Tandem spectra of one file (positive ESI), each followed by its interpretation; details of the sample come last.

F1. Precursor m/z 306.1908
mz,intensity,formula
306.1906,100,C14H28NO6+ precursor
288.1788,11,C14H26NO5+
270.1695,14,C14H24NO4+
252.1592,24,C14H22NO3+
247.1736,9,
246.1698,65,C12H24NO4+
229.1629,11,
228.1594,58,C12H22NO3+
210.1491,28,C12H20NO2+
144.0654,50,C6H10NO3+
132.0653,16,C5H10NO3+
112.0870,32,
98.0600,12,C5H8NO+
86.0964,22,C5H12N+
84.0809,11,C5H10N+
72.0810,10,C4H10N+
70.0654,84,C4H8N+
62.0604,10,C2H8NO+
Assignment: Likely formula C14H27NO6 ([M+H]+, ion C14H28NO6+). Eluted at 113 s.

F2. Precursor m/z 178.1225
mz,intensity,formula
178.1225,100,C11H16NO+ precursor
161.0596,1,
155.9746,1,
146.9613,1,
145.0283,2,
135.9454,1,
128.9506,3,
123.0441,2,
120.0524,4,
119.0491,46,C8H7O+ (piece *CC(=O)c1ccccc1)
91.0542,10,C7H7+
88.0215,1,
59.0734,2,
58.0656,20,C3H8N+ dimethyliminium
Assignment: Likely trimethyl(phenacyl)azanium, C[N+](C)(C)CC(=O)c1ccccc1 (C11H16NO, [M]+). A better scan would help confirm this. Eluted at 112 s.
Structure candidates for C11H16NO [M]+, most likely first: trimethyl(phenacyl)azanium, C[N+](C)(C)CC(=O)c1ccccc1 (0.72); something else (0.28)

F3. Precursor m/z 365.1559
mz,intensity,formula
349.1331,22,
348.1303,100,C15H18N5O5+
331.1219,15,
330.1192,79,C15H16N5O4+
244.1079,9,C13H14N3O2+
217.1176,10,C9H17N2O4+
215.1382,6,
187.1440,24,
150.0578,4,
132.0443,8,C8H6NO+
129.1022,7,C6H13N2O+
120.0806,11,C8H10N+
101.0708,6,C4H9N2O+
86.0965,32,C5H12N+
84.0809,9,C5H10N+
74.0602,6,C3H8NO+
72.0811,11,C4H10N+
70.0654,32,C4H8N+
Assignment: Ion formula probably C15H21N6O5+. A better scan would help confirm this. Eluted at 111 s.

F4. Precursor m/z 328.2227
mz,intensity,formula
328.2225,17,C16H30N3O4+ precursor
230.1582,5,
229.1545,41,C11H21N2O3+
216.1424,11,
215.1391,94,C10H19N2O3+
211.1440,11,C11H19N2O2+
197.1280,6,C10H17N2O2+
183.1490,13,C10H19N2O+
169.1334,8,C9H17N2O+
126.0549,2,
116.0706,4,C5H10NO2+
98.0600,2,
86.0965,24,C5H12N+
72.0810,13,C4H10N+
71.0687,4,
70.0654,100,C4H8N+
Assignment: Tentatively CCC(C)C(NC(=O)C1CCCN1C(=O)C(N)C(C)C)C(=O)O or a related isomer (C16H29N3O4, [M+H]+). Likely class: Carboxylic acids and derivatives. Eluted at 112 s.
Structure candidates for C16H29N3O4 [M+H]+, most likely first: Ile-Pro-Val, CCC(C)C(N)C(=O)N1CCCC1C(=O)NC(C(=O)O)C(C)C (0.28); Leu-Pro-Val, CC(C)CC(N)C(=O)N1CCCC1C(=O)NC(C(=O)O)C(C)C (0.10); CCC(C)C(NC(=O)C1CCCN1C(=O)C(N)C(C)C)C(=O)O (0.03); something else (0.59)

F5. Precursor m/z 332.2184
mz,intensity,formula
219.1339,30,C9H19N2O4+
215.1392,32,C10H19N2O3+
201.1230,6,C9H17N2O3+
190.0501,6,
187.1440,36,C9H19N2O2+
173.1284,9,C8H17N2O2+
149.0598,20,C9H9O2+
142.1226,18,C8H16NO+
129.1022,8,C6H13N2O+
120.0809,8,C8H10N+
118.0860,7,C5H12NO2+
116.0703,6,C5H10NO2+
86.0965,100,C5H12N+
84.0809,10,C5H10N+
84.0444,6,C4H6NO+
74.0602,23,C3H8NO+
72.0809,16,C4H10N+
70.0655,21,C4H8N+
Assignment: Tentatively Ile-Thr-Val, CCC(C)C(N)C(=O)NC(C(=O)NC(C(=O)O)C(C)C)C(C)O or a related isomer (C15H29N3O5, [M+H]+). Likely class: Polypeptides. Eluted at 113 s.
Structure candidates for C15H29N3O5 [M+H]+, most likely first: Ile-Thr-Val, CCC(C)C(N)C(=O)NC(C(=O)NC(C(=O)O)C(C)C)C(C)O (0.41); Leu-Thr-Val, CC(C)CC(N)C(=O)NC(C(=O)NC(C(=O)O)C(C)C)C(C)O (0.07); something else (0.52)

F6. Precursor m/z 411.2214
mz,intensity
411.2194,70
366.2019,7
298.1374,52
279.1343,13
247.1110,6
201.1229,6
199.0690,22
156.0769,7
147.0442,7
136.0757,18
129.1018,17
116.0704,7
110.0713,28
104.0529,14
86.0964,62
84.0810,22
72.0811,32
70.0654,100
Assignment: Small ions: 116.0704 C5H10NO2+, 86.0964 C5H12N+, 84.0810 C5H10N+, 72.0811 C4H10N+, 70.0654 C4H8N+. Formula: undetermined. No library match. Eluted at 112 s.

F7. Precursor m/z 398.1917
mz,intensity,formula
398.1917,100,C18H28N3O7+ precursor
380.1773,3,
353.1905,14,
352.1866,66,C17H26N3O5+
335.1834,3,
334.1754,16,C17H24N3O4+
319.1621,2,
317.1493,3,C17H21N2O4+
316.1655,14,C17H22N3O3+
252.0950,4,
215.1391,5,C10H19N2O3+
129.1021,2,
116.0705,2,
110.0711,6,C5H8N3+
86.0964,8,C5H12N+
84.0807,3,C5H10N+
72.0810,2,
70.0654,9,C4H8N+
Assignment: Ion formula probably C18H28N3O7+. Eluted at 112 s.

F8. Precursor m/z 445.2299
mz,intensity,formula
314.1341,23,C13H20N3O6+
296.1234,12,C13H18N3O5+
233.1498,22,C10H21N2O4+
215.1389,30,C10H19N2O3+
213.0866,27,C9H13N2O4+
199.1077,10,C9H15N2O3+
185.0919,46,C8H13N2O3+
171.1490,9,C9H19N2O+
171.1128,9,C8H15N2O2+
167.0813,9,C8H11N2O2+
132.1018,19,C6H14NO2+
129.1020,16,C6H13N2O+
86.0965,67,C5H12N+
84.0808,13,C5H10N+
84.0444,11,C4H6NO+
74.0602,60,C3H8NO+
72.0810,61,C4H10N+
70.0654,100,C4H8N+
Assignment: Ion formula probably C19H33N4O8+. A better scan would help confirm this. Eluted at 111 s.

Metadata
Organism or sample type: Mus musculus
MS platform: Q Exactive
Run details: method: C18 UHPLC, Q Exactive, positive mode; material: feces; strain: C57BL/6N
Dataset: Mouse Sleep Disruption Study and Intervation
Keywords: Sleep Disruption
